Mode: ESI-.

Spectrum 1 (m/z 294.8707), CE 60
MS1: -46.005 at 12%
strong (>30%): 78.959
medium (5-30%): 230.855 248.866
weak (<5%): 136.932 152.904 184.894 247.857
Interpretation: Likely inorganic or metal-containing ion. Elutes at 13.7 min.

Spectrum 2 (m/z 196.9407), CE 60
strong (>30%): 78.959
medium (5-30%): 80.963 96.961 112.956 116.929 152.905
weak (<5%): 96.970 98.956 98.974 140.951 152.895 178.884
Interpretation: Likely inorganic or metal-containing ion. The spectrum may be mixed. Elutes at 13.7 min.

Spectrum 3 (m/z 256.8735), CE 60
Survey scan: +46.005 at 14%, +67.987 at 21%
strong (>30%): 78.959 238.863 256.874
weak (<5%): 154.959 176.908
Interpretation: Likely inorganic or metal-containing ion. Elutes at 13.6 min.

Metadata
MS platform: Thermo Q Exactive Orbitrap
Study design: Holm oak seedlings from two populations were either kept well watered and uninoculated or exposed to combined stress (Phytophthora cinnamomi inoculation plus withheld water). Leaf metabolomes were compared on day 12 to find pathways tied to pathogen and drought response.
Run type: pooled QC
Method: negative mode
Run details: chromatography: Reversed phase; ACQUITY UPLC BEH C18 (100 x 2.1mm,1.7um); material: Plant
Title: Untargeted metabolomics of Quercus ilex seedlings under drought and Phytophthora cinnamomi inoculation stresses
